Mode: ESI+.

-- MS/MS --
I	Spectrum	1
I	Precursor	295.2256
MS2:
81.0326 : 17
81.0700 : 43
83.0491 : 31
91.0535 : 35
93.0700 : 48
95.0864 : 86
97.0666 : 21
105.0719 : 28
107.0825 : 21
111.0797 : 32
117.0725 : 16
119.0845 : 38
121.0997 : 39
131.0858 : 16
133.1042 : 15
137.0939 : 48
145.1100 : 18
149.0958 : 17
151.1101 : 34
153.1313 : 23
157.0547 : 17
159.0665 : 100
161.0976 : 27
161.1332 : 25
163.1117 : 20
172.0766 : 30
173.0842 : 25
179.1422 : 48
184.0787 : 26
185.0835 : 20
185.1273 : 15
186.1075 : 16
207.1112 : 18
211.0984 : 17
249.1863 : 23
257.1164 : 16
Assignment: Composition C18H31O3+; not identified further. tR 414 s.

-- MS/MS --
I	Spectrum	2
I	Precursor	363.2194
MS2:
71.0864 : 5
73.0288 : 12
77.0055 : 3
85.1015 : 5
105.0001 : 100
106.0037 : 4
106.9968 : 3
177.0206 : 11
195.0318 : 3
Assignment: Tentative composition C18H35O5S+. Another ion of the same compound would help confirm this. Confidence 0.69. tR 418 s.
Peak formulas, by exact mass: 71.0864 C5H11+; 73.0288 C3H5O2+; 85.1015 C6H13+; 105.0001 C3H5O2S+; 177.0206 C6H9O4S+

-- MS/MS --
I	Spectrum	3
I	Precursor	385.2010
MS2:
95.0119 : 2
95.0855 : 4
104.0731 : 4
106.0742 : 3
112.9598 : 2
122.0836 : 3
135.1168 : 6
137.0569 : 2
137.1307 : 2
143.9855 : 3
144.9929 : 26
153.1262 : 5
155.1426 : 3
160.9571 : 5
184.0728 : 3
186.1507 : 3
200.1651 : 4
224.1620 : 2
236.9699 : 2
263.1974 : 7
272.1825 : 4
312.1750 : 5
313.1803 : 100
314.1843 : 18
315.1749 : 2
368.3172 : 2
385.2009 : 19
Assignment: Tentative composition C18H34NaO5S+. A better scan would help confirm this. Confidence 0.69. tR 419 s.
Peak formulas, by exact mass: 135.1168 C10H15+; 144.9929 C3H6NaO3S+; 153.1262 C10H17O+; 263.1974 C15H28NaO2+; 385.2009 precursor

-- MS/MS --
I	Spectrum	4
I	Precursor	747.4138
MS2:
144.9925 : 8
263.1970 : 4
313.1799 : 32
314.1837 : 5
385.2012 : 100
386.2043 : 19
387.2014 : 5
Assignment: Tentative composition C36H68NaO10S2+. Confidence 0.81. tR 420 s.
Peak formulas, by exact mass: 144.9925 C3H6NaO3S+

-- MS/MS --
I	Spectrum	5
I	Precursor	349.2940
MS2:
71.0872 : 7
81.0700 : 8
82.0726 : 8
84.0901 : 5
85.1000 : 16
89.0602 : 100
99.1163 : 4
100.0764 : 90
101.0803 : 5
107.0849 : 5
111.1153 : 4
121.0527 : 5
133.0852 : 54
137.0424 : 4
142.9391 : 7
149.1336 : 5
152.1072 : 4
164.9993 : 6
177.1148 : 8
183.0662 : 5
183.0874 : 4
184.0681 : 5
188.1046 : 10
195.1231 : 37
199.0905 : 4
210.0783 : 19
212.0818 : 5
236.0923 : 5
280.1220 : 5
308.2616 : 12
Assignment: C19H41O5+; most likely C19H40O5 as [M+H]+. No structure assigned. A better scan would help confirm this. Confidence 0.75. tR 424 s.
Peak formulas, by exact mass: 81.0700 C6H9+; 85.1000 C6H13+; 99.1163 C7H15+; 107.0849 C8H11+; 111.1153 C8H15+; 195.1231 C8H19O5+
Chance of each structure for C19H40O5 [M+H]+: 0.10 2-[2-[2-(2-undecoxyethoxy)ethoxy]ethoxy]ethanol, CCCCCCCCCCCOCCOCCOCCOCCO; 0.03 2-[2-[2-[2-(3-methyldecoxy)ethoxy]ethoxy]ethoxy]ethanol, CCCCCCCC(C)CCOCCOCCOCCOCCO; 0.87 other

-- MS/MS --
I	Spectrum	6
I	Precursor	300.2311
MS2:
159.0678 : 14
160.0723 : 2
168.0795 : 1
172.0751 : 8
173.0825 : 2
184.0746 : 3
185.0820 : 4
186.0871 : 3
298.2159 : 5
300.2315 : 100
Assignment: [M+H]+ of C20H29NO; a weak lead is 2-Undecyl-4(1H)-quinolinone, CCCCCCCCCCCc1cc(=O)c2ccccc2[nH]1 or something close to it. Likely class: Quinolines and derivatives. Confidence 0.68. tR 429 s.
Peak formulas, by exact mass: 159.0678 C10H9NO+•; 172.0751 C11H10NO+; 173.0825 C11H11NO+•; 300.2315 precursor
Chance of each structure for C20H29NO [M+H]+: 0.68 2-Undecyl-4(1H)-quinolinone, CCCCCCCCCCCc1cc(=O)c2ccccc2[nH]1; 0.32 other

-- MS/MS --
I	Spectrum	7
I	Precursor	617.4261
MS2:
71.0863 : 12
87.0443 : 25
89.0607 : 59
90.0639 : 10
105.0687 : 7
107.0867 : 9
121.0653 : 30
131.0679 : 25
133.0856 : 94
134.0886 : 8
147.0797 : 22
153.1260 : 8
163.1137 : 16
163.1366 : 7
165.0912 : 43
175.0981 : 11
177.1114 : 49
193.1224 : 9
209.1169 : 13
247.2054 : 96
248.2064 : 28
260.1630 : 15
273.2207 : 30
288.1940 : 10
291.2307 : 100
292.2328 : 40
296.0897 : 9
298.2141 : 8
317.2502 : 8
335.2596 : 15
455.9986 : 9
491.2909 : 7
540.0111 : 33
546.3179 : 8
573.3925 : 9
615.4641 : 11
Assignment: Likely Nonoxynol-9, CCCCCCCCCc1ccc(OCCOCCOCCOCCOCCOCCOCCOCCOCCO)cc1 or a close isomer (C33H60O10, [M+H]+). Confidence 0.86. tR 430 s.
Peak formulas, by exact mass: 71.0863 C5H11+; 87.0443 C4H7O2+; 105.0687 C8H9+; 121.0653 C8H9O+; 133.0856 C6H13O3+; 147.0797 C10H11O+; 153.1260 C10H17O+; 165.0912 C10H13O2+; 177.1114 C8H17O4+; 193.1224 C12H17O2+; 209.1169 C12H17O3+; 247.2054 C17H27O+; 273.2207 C19H29O+; 291.2307 C19H31O2+; 335.2596 C21H35O3+
Chance of each structure for C33H60O10 [M+H]+: 0.37 Nonoxynol-9, CCCCCCCCCc1ccc(OCCOCCOCCOCCOCCOCCOCCOCCOCCO)cc1; 0.13 CCC(C)CC(C)(CC)c1ccc(OCCOCCOCCOCCOCCOCCOCCOCCOCCO)cc1; 0.09 CCC(C)CCC(CC)c1ccc(OCCOCCOCCOCCOCCOCCOCCOCCOCCO)cc1; 0.06 CCCCCCC(C)(C)c1ccc(OCCOCCOCCOCCOCCOCCOCCOCCOCCO)cc1; 0.35 other

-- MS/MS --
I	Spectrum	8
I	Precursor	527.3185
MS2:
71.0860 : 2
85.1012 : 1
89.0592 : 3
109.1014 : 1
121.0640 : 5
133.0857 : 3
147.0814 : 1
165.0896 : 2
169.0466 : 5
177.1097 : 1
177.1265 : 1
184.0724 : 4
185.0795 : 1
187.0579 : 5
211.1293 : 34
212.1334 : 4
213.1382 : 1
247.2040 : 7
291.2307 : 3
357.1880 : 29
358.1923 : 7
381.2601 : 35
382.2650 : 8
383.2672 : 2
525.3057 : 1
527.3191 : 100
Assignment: Likely Rha-C10-C10, CCCCCCCC(CC(=O)O)OC(=O)CC(CCCCCCC)OC1OC(C)C(O)C(O)C1O or a close isomer (C26H48O9, [M+Na]+). Likely class: Fatty Acyls. Confidence 0.79. tR 433 s.
Peak formulas, by exact mass: 71.0860 C5H11+; 89.0592 C4H9O2+; 121.0640 C8H9O+; 133.0857 C6H13O3+; 165.0896 C10H13O2+; 169.0466 C6H10NaO4+; 184.0724 C9H12O4+•; 187.0579 C6H12NaO5+; 211.1293 C10H20NaO3+; 381.2601 C20H38NaO5+; 527.3191 precursor
Chance of each structure for C26H48O9 [M+Na]+: 0.79 Rha-C10-C10, CCCCCCCC(CC(=O)O)OC(=O)CC(CCCCCCC)OC1OC(C)C(O)C(O)C1O; 0.21 other

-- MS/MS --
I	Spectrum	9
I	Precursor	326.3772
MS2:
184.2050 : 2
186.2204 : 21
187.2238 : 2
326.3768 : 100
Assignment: Likely Didecyl-dimethylammonium, CCCCCCCCCC[N+](C)(C)CCCCCCCCCC or a close isomer (C22H48N, [M]+). Likely class: Organonitrogen compounds. Confidence 0.81. tR 434 s.
Peak formulas, by exact mass: 184.2050 C12H26N+; 186.2204 C12H28N+; 326.3768 precursor
Chance of each structure for C22H48N [M]+: 0.81 Didecyl-dimethylammonium, CCCCCCCCCC[N+](C)(C)CCCCCCCCCC; 0.19 other

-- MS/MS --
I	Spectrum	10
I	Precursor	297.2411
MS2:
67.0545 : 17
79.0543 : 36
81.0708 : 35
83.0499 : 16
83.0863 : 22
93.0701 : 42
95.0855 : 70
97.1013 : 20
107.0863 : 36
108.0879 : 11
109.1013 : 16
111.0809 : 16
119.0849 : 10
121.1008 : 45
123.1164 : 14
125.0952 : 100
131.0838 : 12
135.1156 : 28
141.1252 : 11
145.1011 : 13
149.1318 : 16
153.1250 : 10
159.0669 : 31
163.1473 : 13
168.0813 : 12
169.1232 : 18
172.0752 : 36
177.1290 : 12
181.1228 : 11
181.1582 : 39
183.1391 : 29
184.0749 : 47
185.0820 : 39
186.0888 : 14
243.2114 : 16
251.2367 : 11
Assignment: Losses from the precursor: CH2O2 to 251.2367, 3 H2O to 243.2114. By mass alone: 163.1473 C12H19+, 149.1318 C11H17+, 123.1164 C9H15+, 121.1008 C9H13+, 111.0809 C7H11O+, 109.1013 C8H13+, 107.0863 C8H11+, 97.1013 C7H13+, 95.0855 C7H11+, 93.0701 C7H9+, 83.0863 C6H11+, 83.0499 C5H7O+, 81.0708 C6H9+, 79.0543 C6H7+, 67.0545 C5H7+. tR 436 s.

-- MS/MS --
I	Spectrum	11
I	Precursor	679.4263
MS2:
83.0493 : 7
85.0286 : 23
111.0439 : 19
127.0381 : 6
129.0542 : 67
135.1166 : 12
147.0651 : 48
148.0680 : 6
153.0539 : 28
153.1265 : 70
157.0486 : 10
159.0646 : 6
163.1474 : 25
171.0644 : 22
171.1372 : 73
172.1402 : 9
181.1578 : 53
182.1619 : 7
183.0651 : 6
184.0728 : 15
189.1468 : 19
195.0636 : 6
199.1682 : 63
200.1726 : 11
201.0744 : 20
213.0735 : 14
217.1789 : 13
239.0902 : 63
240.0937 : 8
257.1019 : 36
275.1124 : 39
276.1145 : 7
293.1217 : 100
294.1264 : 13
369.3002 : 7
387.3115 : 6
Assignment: [M+H]+ of C34H62O13; a weak lead is CCCCCCCCCC(CC(=O)OC(CCCCCCC)CC(=O)O)OC1OC(C)C(O)C(O)C1OC1OC(C)C(O)C(O)C1O or something close to it. Confidence 0.52. tR 446 s.
Peak formulas, by exact mass: 83.0493 C5H7O+; 85.0286 C4H5O2+; 111.0439 C6H7O2+; 127.0381 C6H7O3+; 129.0542 C6H9O3+; 135.1166 C10H15+; 147.0651 C6H11O4+; 153.0539 C8H9O3+; 153.1265 C10H17O+; 157.0486 C7H9O4+; 159.0646 C7H11O4+; 163.1474 C12H19+; 171.0644 C8H11O4+; 171.1372 C10H19O2+; 181.1578 C12H21O+; 183.0651 C9H11O4+; 184.0728 C9H12O4+•; 189.1468 C10H21O3+; 195.0636 C10H11O4+; 199.1682 C12H23O2+; 201.0744 C9H13O5+; 213.0735 C10H13O5+; 217.1789 C12H25O3+; 239.0902 C12H15O5+; 257.1019 C12H17O6+; 275.1124 C12H19O7+; 293.1217 C12H21O8+; 369.3002 C22H41O4+; 387.3115 C22H43O5+
Chance of each structure for C34H62O13 [M+H]+: 0.18 CCCCCCCCCC(CC(=O)OC(CCCCCCC)CC(=O)O)OC1OC(C)C(O)C(O)C1OC1OC(C)C(O)C(O)C1O; 0.14 CCCCCCCCCC(CC(=O)O)OC(=O)CC(CCCCCCC)OC1OC(C)C(O)C(O)C1OC1OC(C)C(O)C(O)C1O; 0.68 other

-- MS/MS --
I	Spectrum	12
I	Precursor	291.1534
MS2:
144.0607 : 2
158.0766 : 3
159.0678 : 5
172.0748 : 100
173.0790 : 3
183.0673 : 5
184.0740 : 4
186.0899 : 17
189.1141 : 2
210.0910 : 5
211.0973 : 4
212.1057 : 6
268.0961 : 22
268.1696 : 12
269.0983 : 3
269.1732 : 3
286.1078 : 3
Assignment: Likely calcium adduct ion: CaC12H29NO2S+. Confidence 0.52. tR 447 s.

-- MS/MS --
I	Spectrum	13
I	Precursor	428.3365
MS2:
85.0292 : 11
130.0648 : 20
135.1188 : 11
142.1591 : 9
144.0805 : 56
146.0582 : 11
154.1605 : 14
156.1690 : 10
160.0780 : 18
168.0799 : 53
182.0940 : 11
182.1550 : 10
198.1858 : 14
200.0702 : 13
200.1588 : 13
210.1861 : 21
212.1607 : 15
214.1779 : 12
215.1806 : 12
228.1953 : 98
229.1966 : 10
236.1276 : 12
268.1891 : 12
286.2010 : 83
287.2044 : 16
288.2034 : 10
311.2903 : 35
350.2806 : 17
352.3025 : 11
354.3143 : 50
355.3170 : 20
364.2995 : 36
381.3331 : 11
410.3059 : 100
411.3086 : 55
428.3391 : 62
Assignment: Tentative composition C24H46NO5+. This spectrum alone may not be enough to confirm it. Confidence 0.57. tR 448 s.
Peak formulas, by exact mass: 85.0292 C4H5O2+; 168.0799 C12H10N+; 182.0940 C10H14O3+•; 198.1858 C12H24NO+; 210.1861 C13H24NO+; 214.1779 C12H24NO2+; 228.1953 C13H26NO2+; 268.1891 C15H26NO3+; 286.2010 C15H28NO4+; 350.2806 C22H38O3+•; 411.3086 C24H43O5+ (NH3 lost); 428.3391 precursor

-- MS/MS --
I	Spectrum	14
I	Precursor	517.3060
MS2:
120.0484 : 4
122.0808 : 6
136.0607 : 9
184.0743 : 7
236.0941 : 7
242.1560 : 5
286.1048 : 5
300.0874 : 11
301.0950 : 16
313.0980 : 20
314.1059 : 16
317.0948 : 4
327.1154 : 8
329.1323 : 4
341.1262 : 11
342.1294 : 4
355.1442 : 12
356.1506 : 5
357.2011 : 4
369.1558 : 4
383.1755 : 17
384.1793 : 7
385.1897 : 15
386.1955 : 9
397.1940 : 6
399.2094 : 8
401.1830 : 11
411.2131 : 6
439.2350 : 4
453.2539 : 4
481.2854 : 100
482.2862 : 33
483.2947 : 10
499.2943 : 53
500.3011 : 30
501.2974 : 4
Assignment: Losses from the precursor: H2O to 499.2943, 2 H2O to 481.2854. By mass alone: 122.0808 C4H12NO3+. tR 449 s.

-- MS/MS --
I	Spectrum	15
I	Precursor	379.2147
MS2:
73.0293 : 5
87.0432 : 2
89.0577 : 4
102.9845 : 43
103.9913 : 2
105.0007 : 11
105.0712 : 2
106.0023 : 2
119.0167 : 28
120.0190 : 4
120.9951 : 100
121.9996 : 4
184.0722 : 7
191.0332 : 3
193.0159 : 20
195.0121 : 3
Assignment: C18H35O6S+; most likely C18H34O6S as [M+H]+. No structure assigned. Likely class: Carboxylic acids and derivatives. A better scan would help confirm this. Confidence 0.82. tR 454 s.
Peak formulas, by exact mass: 73.0293 C3H5O2+; 102.9845 C3H3O2S+; 105.0007 C3H5O2S+; 119.0167 C4H7O2S+; 120.9951 C3H5O3S+; 193.0159 C6H9O5S+
Chance of each structure for C18H34O6S [M+H]+: 0.18 CCCCCCCCCCCCOC(=O)CCS(=O)(=O)CCC(=O)O (in silico); 0.82 other

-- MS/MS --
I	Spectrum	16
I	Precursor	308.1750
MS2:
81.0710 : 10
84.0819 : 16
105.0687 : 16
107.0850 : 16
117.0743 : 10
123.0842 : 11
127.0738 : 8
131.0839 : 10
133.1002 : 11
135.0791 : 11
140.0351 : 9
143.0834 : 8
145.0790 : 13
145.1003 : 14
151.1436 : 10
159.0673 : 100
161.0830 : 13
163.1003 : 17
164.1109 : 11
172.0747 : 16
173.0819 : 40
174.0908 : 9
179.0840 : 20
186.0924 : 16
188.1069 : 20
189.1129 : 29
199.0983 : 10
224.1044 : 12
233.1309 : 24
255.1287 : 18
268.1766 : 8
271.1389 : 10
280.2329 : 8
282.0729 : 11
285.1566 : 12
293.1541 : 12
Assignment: Tentative composition C19H22N3O+. Confidence 0.58. tR 454 s.
Peak formulas, by exact mass: 105.0687 C8H9+; 107.0850 C8H11+; 131.0839 C10H11+; 133.1002 C10H13+; 135.0791 C9H11O+; 145.1003 C11H13+; 159.0673 C10H9NO+•; 161.0830 C10H11NO+•; 172.0747 C11H10NO+; 173.0819 C11H11NO+•; 174.0908 C11H12NO+; 179.0840 C14H11+; 188.1069 C12H14NO+; 189.1129 C12H15NO+•; 199.0983 C13H13NO+•; 233.1309 C18H17+ (CH5N3O lost)
Chance of each structure for C19H21N3O [M+H]+: 0.17 Cc1ccc(N=NC=C2N(C)c3c(O)cccc3C2(C)C)cc1 (in silico); 0.83 other

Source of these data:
Organism or sample type: Pseudomonas aeruginosa
MS platform: impact
Preparation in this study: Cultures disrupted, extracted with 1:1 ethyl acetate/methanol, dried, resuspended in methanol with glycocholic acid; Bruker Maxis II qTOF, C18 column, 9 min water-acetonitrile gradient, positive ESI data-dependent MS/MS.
Setting: static 24-well plate, 37 C
Medium: Soothill artificial sputum medium
Time: 72 h
Porcine gastric mucin % w/v: 0.5
Strain: PAO1
Data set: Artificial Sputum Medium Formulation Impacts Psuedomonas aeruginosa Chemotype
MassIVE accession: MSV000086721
